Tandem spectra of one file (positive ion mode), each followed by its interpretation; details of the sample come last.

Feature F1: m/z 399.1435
[74.0967, 92] [81.0699, 29](C6H9+) [93.0700, 29](C7H9+) [95.0855, 33](C7H11+) [107.0490, 31](C7H7O+) [107.0856, 39](C8H11+) [121.1012, 28](C9H13+) [167.0704, 70](C9H11O3+) [167.1065, 52](C10H15O2+) [207.0655, 43](C11H11O4+) [245.0813, 27](C14H13O4+) [275.1637, 100] [367.1170, 55](C21H19O6+) [399.1457, 30](C22H23O7+ (precursor))
Composition C22H23O7+; not identified further. Estimated probability 0.90. Observed at 3.9 min.

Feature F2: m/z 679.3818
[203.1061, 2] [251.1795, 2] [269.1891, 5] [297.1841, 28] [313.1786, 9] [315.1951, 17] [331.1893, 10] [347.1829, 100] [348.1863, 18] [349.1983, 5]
Tentative formulas, best first: C38H56NaO9+, score 0.09. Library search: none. Observed at 4.0 min.

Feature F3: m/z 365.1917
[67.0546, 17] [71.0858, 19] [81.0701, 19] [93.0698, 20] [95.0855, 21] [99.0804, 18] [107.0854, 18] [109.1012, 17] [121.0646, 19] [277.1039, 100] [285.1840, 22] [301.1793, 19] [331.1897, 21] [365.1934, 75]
Small ions: 109.1012 C8H13+, 107.0854 C8H11+, 95.0855 C7H11+, 93.0698 C7H9+, 81.0701 C6H9+, 71.0858 C5H11+, 67.0546 C5H7+. Tentative formulas, best first: C18H30NaO6+, score 0.24. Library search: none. Observed at 4.0 min.

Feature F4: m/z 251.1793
[81.0701, 46](C6H9+) [93.0700, 31](C7H9+) [95.0855, 85](C7H11+) [104.1067, 29] [107.0857, 36](C8H11+) [109.1012, 32](C8H13+) [121.1010, 30](C9H13+) [149.0598, 67] [195.1165, 58](C15H15+) [205.1226, 57] [209.1325, 45](C16H17+) [233.1168, 47] [233.1531, 45] [251.1803, 100](C19H23+ (precursor))
Tentative composition C19H23+. Estimated probability 0.68. Observed at 4.0 min.

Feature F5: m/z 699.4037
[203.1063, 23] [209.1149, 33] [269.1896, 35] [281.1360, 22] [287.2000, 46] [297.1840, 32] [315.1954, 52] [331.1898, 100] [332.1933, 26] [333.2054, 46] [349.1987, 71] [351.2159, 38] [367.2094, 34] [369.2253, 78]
Formula: undetermined. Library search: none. Observed at 4.0 min.

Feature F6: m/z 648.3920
[81.0700, 88](C6H9+) [85.0285, 56](C4H5O2+) [95.0855, 94](C7H11+) [105.0698, 51](C8H9+) [107.0854, 75](C8H11+) [109.1012, 100](C8H13+) [119.0855, 67](C9H11+) [133.1011, 56](C10H13+) [135.1167, 51](C10H15+) [147.1167, 66](C11H15+) [159.1170, 56](C12H15+) [161.1325, 59](C12H17+) [215.1795, 53](C16H23+) [271.2416, 68](C20H31+)
[M+NH4]+ of C32H54O12; a weak lead is Lyciumoside I, C=CC(C)(CCC=C(C)CCC=C(C)CCC=C(C)COC1OC(CO)C(O)C(O)C1O)OC1OC(CO)C(O)C(O)C1O or something close to it. Likely class: Prenol lipids. Estimated probability 0.53. Observed at 4.0 min.

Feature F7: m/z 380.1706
[67.0545, 3] [81.0700, 2] [93.0700, 4] [95.0855, 3] [107.0854, 3] [109.1013, 3] [121.0648, 100] [122.0680, 11] [125.0958, 2] [139.0391, 3] [165.0183, 5](C8H5O4+) [183.0290, 4](C8H7O5+) [225.0751, 5](C11H13O5+) [285.0738, 2]
Likely formula C19H22O7 ([M+NH4]+, ion C19H26NO7+). Estimated probability 0.74. Observed at 4.2 min.

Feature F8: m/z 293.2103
[67.0558, 18] [81.0713, 36] [93.0712, 24] [95.0868, 28] [99.0818, 30] [107.0869, 23] [119.0855, 21](C9H11+) [133.1012, 21](C10H13+) [147.1168, 25](C11H15+) [149.0961, 32](C10H13O+) [151.1118, 35](C10H15O+) [275.2000, 100](C18H27O2+) [276.2033, 23] [293.2100, 62](C18H29O3+ (precursor))
Composition C18H29O3+; not identified further. This scan alone may not settle the call. Estimated probability 0.97. Observed at 4.2 min.
Possible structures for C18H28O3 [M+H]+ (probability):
0.09 FA 18:4+1O, CCC=CCC1C(=O)C=CC1CCCCCCCC(=O)O
0.91 not listed

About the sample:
Species: Mus musculus
Instrument: Q Exactive
Preparation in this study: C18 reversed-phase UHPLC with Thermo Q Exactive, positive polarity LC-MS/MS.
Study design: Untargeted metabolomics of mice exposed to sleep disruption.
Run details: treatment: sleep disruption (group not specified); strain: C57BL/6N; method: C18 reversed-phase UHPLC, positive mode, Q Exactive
Data set: ONR MouseStudy
